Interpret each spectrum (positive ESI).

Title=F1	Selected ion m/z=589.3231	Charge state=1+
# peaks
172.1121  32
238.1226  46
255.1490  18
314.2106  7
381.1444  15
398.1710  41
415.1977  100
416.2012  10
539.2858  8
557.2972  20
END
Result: Losses from the precursor: CH4O to 557.2972. By mass alone: 172.1121 C12H14N+. Formula candidates: C30H45N4O8+ (92% of fragment height). RT 2.9 min.

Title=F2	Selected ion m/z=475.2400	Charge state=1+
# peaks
131.0856  56
133.0606  68 = C4H9N2O3+
143.0857  60 = C11H11+
183.1169  45 = C14H15+
237.1639  59 = C18H21+
265.1586  66
301.1177  100
380.1851  62
415.2224  44
425.2069  52
END
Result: Tentative composition C20H35N4O9+. This spectrum alone may not be enough to confirm it. (p = 0.57). RT 2.9 min.

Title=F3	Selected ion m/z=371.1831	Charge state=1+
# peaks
89.0597  1
93.0697  1 = C7H9+
95.0857  1 = C7H11+
107.0855  1 = C8H11+
109.1014  2 = C8H13+
135.0806  1 = C9H11O+
261.1846  2 = C17H25O2+
281.1528  2 = C19H21O2+
353.1723  10 = C20H26NaO4+
371.1828  100 = C20H28NaO5+ (precursor)
END
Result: Tentative composition C20H28NaO5+. (p = 0.83). RT 2.9 min.

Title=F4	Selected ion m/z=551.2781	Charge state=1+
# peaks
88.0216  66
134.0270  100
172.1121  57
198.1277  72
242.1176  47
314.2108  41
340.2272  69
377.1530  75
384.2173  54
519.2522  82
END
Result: Losses from the precursor: CH4O to 519.2522. By mass alone: 172.1121 C12H14N+. Formula candidates: C28H43N2O7S+ (89% of fragment height). RT 2.9 min.

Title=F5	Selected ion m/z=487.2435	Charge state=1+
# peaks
184.1120  14 = C13H14N+
285.1230  18 = C16H17N2O3+
287.1386  59 = C16H19N2O3+
288.1449  14
356.2220  14 = C22H30NO3+
381.2178  17 = C23H29N2O3+
383.2335  23 = C23H31N2O3+
409.2123  18 = C24H29N2O4+
410.1955  17 = C24H28NO5+
427.2229  100 = C24H31N2O5+
END
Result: Likely formula C26H34N2O7 ([M+H]+, ion C26H35N2O7+). (p = 0.79). RT 2.9 min.

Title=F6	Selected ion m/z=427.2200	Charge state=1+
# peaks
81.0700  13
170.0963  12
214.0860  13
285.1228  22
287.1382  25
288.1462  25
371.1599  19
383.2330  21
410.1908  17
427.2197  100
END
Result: By mass alone: 170.0963 C12H12N+, 81.0700 C6H9+. RT 2.9 min.

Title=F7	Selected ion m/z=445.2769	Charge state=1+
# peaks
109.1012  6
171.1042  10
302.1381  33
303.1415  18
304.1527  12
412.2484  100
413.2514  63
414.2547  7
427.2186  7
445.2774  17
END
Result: Losses from the precursor: CH4O to 413.2514. By mass alone: 109.1012 C8H13+. RT 2.9 min.

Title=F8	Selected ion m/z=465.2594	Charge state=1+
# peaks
95.0854  9 = C7H11+
123.0804  15 = C8H11O+
171.1042  12 = C12H13N+•
260.1277  17 = C15H18NO3+
288.1223  100 = C16H18NO4+
289.1269  10
306.1330  21 = C16H20NO5+
402.2277  12 = C23H32NO5+
430.2227  60 = C24H32NO6+
446.2703  11
END
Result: Tentative composition C24H37N2O7+. (p = 0.78). RT 2.9 min.

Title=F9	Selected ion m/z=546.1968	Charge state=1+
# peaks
145.1013  14
161.0961  15 = C11H13O+
175.1116  15 = C12H15O+
189.0910  100 = C12H13O2+
361.1433  25 = C23H21O4+
389.1374  17 = C24H21O5+
405.1727  16
407.1491  24 = C24H23O6+
453.1545  15 = C25H25O8+
467.1702  27 = C26H27O8+
END
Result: Tentative composition C27H32NO11+. (p = 0.57). RT 2.9 min.

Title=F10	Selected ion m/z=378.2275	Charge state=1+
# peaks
131.0856  38
143.0855  44 = C11H11+
158.0964  64 = C11H12N+
160.0756  40 = C10H10NO+
186.0913  57 = C12H12NO+
237.1641  28 = C18H21+
265.1579  50 = C19H21O+
282.1845  59 = C19H24NO+
310.1794  100 = C20H24NO2+
342.2064  71 = C21H28NO3+
END
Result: Tentative composition C21H32NO5+. (p = 0.78). RT 3.0 min.

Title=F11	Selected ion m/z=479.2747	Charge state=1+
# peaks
107.0855  3
171.1043  10 = C12H13N+•
172.1120  4 = C12H14N+
256.1330  6 = C16H18NO2+
284.1277  6
302.1381  100 = C17H20NO4+
303.1427  13
304.1532  5 = C17H22NO4+
444.2382  62 = C25H34NO6+
445.2411  9
END
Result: Tentative composition C25H39N2O7+. (p = 0.80). RT 3.0 min.

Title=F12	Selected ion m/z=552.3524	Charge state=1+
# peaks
58.0656  4 = C3H8N+
87.0441  100 = C4H7O2+
105.0546  6 = C4H9O3+
173.0809  10 = C8H13O4+
236.1492  4 = C10H22NO5+
290.1590  4
426.2484  8 = C22H36NO7+
516.3320  15 = C30H46NO6+
534.3423  6 = C30H48NO7+
552.3527  4 = C30H50NO8+ (precursor)
END
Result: Tentative composition C30H50NO8+. A better scan would help confirm this. (p = 0.64). RT 3.0 min.

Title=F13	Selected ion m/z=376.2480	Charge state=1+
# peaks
162.0913  17 = C10H12NO+
170.0963  12 = C12H12N+
202.1226  100 = C13H16NO+
203.1276  10
204.1382  10 = C13H18NO+
250.1435  9 = C14H20NO3+
326.2110  21 = C21H28NO2+
344.2221  95 = C21H30NO3+
345.2254  13
376.2486  11 = C22H34NO4+ (precursor)
END
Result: Likely formula C22H33NO4 ([M+H]+, ion C22H34NO4+). (p = 0.75). RT 3.0 min.

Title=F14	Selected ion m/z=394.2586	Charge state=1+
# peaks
95.0855  11 = C7H11+
143.0853  10 = C11H11+
227.1068  22
249.1638  18 = C19H21+
267.1736  23 = C19H23O+
295.1682  31 = C20H23O2+
299.1640  12 = C19H23O3+
313.1789  100 = C20H25O3+
331.1896  25 = C20H27O4+
394.2599  21 = C22H36NO5+ (precursor)
END
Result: Tentative composition C22H36NO5+. (p = 0.86). RT 3.0 min.

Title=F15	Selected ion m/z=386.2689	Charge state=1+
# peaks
152.0706  3
157.1013  2
173.1198  2
204.1021  2
246.1487  9 = C15H20NO2+
354.2430  100 = C23H32NO2+
355.2462  11
367.1518  4
368.1549  4
386.2693  35 = C24H36NO3+ (precursor)
END
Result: Tentative composition C24H36NO3+. (p = 0.88). RT 3.0 min.

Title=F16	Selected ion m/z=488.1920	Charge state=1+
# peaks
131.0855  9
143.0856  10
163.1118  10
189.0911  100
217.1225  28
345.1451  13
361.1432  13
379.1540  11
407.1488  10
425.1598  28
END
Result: By mass alone: 163.1118 C11H15O+, 143.0856 C11H11+. Formula candidates: C25H30NO9+ (91% of fragment height). RT 3.0 min.

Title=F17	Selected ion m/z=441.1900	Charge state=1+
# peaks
105.0699  41 = C8H9+
131.0856  40
143.0855  32 = C11H11+
145.1013  80
147.0441  69 = C9H7O2+
147.1169  45 = C11H15+
157.1012  49 = C12H13+
173.0963  31 = C12H13O+
175.1118  100 = C12H15O+
301.1180  61
END
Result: Tentative composition C25H29O7+. (p = 0.81). RT 3.1 min.

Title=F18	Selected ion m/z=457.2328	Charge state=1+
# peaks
169.1012  41 = C13H13+
183.1169  19 = C14H15+
225.1639  44 = C17H21+
237.1637  20 = C18H21+
271.1689  81 = C18H23O2+
315.1331  72 = C17H19N2O4+
328.1904  22 = C20H26NO3+
379.2018  41 = C23H27N2O3+
380.1843  30 = C23H26NO4+
425.2070  100 = C24H29N2O5+
END
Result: Tentative composition C25H33N2O6+. (p = 0.79). RT 3.1 min.

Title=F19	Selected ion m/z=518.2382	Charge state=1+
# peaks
131.0854  53
145.1012  91
147.0440  73 = C9H7O2+
157.1012  56 = C12H13+
173.0960  48 = C12H13O+
175.1119  100 = C12H15O+
201.1279  65 = C14H17O+
202.1310  63
441.1903  65 = C25H29O7+
487.2635  75
END
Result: Tentative composition C27H36NO9+. (p = 0.57). RT 3.1 min.

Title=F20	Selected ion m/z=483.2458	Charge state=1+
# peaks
346.2144  8 = C22H29NNaO+
363.2414  18 = C22H32N2NaO+
364.2245  68 = C22H31NNaO2+
365.2283  8
389.2200  20 = C23H30N2NaO2+
390.2048  4
407.2306  100 = C23H32N2NaO3+
408.2339  13
466.2198  9 = C25H33NNaO6+
483.2465  48 = C25H36N2NaO6+ (precursor)
END
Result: Tentative composition C25H36N2NaO6+. This ion alone may not settle the call. (p = 0.76). RT 3.1 min.

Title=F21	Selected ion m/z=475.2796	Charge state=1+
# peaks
81.0700  33 = C6H9+
109.1012  49 = C8H13+
131.0857  22
143.0856  19 = C11H11+
145.1014  19
172.1120  28 = C12H14N+
284.1275  30 = C17H18NO3+
301.1542  100 = C17H21N2O3+
342.2422  27 = C22H32NO2+
443.2554  31 = C25H35N2O5+
END
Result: Tentative composition C26H39N2O6+. (p = 0.80). RT 3.2 min.

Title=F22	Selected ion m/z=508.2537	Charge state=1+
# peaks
84.0445  30 = C4H6NO+
93.0699  19 = C7H9+
102.0550  22 = C4H8NO2+
130.0499  41 = C5H8NO3+
143.0857  15 = C11H11+
148.0605  100 = C5H10NO4+
187.0755  26 = C12H11O2+
219.1018  25 = C13H15O3+
366.1561  14 = C18H24NO7+
508.2546  24 = C26H38NO9+ (precursor)
END
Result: Tentative composition C26H38NO9+. (p = 0.83). RT 3.2 min.

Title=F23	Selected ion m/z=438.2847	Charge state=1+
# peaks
59.0608  55
95.0856  10 = C7H11+
131.0857  12
134.0812  100
143.0858  11 = C11H11+
145.1011  13
173.0965  11 = C12H13O+
195.1169  11 = C15H15+
269.1895  21
315.1953  15
END
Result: Tentative composition C24H40NO6+. (p = 0.65). RT 3.3 min.

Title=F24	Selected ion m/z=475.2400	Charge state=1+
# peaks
81.0700  35 = C6H9+
109.1012  24 = C8H13+
302.1384  42 = C17H20NO4+
303.1432  26 = C14H23O7+
316.1177  100 = C17H18NO5+
380.1852  21
426.1906  50
442.2232  36
443.2216  25
458.2172  22
END
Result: Tentative composition C20H35N4O9+. This spectrum alone may not be enough to confirm it. (p = 0.53). RT 3.3 min.

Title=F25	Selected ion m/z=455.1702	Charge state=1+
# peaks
105.0700  13 = C8H9+
131.0856  12
143.0855  14 = C11H11+
145.1012  16
147.0442  19 = C9H7O2+
159.0806  9 = C11H11O+
161.0962  13 = C11H13O+
189.0910  53 = C12H13O2+
393.1698  100 = C24H25O5+
394.1731  15
END
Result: Tentative composition C25H27O8+. (p = 0.57). RT 3.3 min.

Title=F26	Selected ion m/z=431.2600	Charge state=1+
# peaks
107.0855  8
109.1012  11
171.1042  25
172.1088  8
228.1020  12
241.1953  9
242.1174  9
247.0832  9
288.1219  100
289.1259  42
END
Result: Tentative composition C20H40NaO8+. This ion alone may not settle the call. Some main peaks are unassigned, so the spectrum may be mixed. RT 3.3 min.

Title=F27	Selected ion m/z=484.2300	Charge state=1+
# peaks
266.1152  4
336.1935  3
364.2250  57 = C22H31NNaO2+
365.2281  7
404.2202  3
408.2148  100 = C23H31NNaO4+
409.2180  15
422.2303  8 = C24H33NNaO4+
452.2052  6 = C24H31NNaO6+
484.2307  32 = C25H35NNaO7+ (precursor)
END
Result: Likely formula C25H35NO7 ([M+Na]+, ion C25H35NNaO7+). (p = 0.87). RT 3.3 min.

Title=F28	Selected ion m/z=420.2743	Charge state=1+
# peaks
107.0855  7 = C8H11+
154.0862  10 = C8H12NO2+
172.1120  9 = C12H14N+
220.1333  10 = C13H18NO2+
246.1488  100 = C15H20NO2+
247.1547  14
248.1642  10 = C15H22NO2+
278.1746  11 = C16H24NO3+
388.2484  99 = C23H34NO4+
389.2517  11
END
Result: Tentative composition C24H38NO5+. Likely class: Prenol lipids. (p = 0.81). RT 3.3 min.

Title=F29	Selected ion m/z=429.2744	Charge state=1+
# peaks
95.0855  20 = C7H11+
109.1012  20 = C8H13+
249.1232  24 = C13H17N2O3+
259.1074  30 = C14H15N2O3+
281.2132  22 = C20H27N+•
341.1862  28 = C20H25N2O3+
371.2329  26 = C22H31N2O3+
373.2125  29 = C21H29N2O4+
397.2485  100 = C24H33N2O3+
429.2758  76 = C25H37N2O4+ (precursor)
END
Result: Likely formula C25H36N2O4 ([M+H]+, ion C25H37N2O4+). (p = 0.77). RT 3.4 min.

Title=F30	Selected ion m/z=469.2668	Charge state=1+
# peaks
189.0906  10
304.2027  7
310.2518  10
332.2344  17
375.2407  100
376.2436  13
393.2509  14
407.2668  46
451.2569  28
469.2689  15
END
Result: Losses from the precursor: H2O to 451.2569. Formula candidates: C25H38N2NaO5+ (87% of fragment height). RT 3.4 min.

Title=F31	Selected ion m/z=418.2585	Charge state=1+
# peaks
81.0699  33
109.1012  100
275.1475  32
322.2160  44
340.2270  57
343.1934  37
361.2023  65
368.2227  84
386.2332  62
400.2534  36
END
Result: Losses from the precursor: CH4O to 386.2332. Formula candidates: C24H36NO5+ (74% of fragment height). Under C24H36NO5+: assigned ions: 386.2332 C23H32NO4+, 368.2227 C23H30NO3+, 361.2023 C21H29O5+, 340.2270 C22H30NO2+, 322.2160 C22H28NO+, 109.1012 C8H13+, 81.0699 C6H9+. RT 3.4 min.

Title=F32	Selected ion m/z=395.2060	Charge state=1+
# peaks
125.0961  100 = C8H13O+
129.0698  58 = C10H9+
151.0754  21 = C9H11O2+
157.0649  98 = C11H9O+
169.1012  17 = C13H13+
189.0910  99 = C12H13O2+
253.1585  55 = C18H21O+
281.1532  43 = C19H21O2+
285.1844  18 = C19H25O2+
341.1749  30 = C21H25O4+
END
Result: Tentative composition C21H31O7+. This ion alone may not settle the call. (p = 0.59). RT 3.4 min.

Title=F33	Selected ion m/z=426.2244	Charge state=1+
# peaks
105.0698  5 = C8H9+
109.1011  4 = C8H13+
145.1013  5
269.1901  4 = C19H25O+
320.2344  8 = C21H31NNa+
364.2250  100 = C22H31NNaO2+
365.2280  11
408.2148  48 = C23H31NNaO4+
409.2173  7
426.2253  76 = C23H33NNaO5+ (precursor)
END
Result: Tentative composition C23H33NNaO5+. (p = 0.64). RT 3.4 min.

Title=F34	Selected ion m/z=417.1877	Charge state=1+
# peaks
69.0702  10 = C5H9+
81.0700  12 = C6H9+
95.0855  10 = C7H11+
109.1012  29 = C8H13+
355.1851  10
357.2041  100
360.2008  13
399.1774  54 = C21H28NaO6+
399.2604  12
417.1894  41 = C21H30NaO7+ (precursor)
END
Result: Tentative composition C21H30NaO7+. (p = 0.90). RT 3.4 min.

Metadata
Source given for the study: environmental samples
Acquired on: Q Exactive
Preparation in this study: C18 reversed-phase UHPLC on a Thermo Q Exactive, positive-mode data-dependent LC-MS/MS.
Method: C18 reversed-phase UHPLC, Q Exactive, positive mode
Dataset: EMP 500 Metabolomics
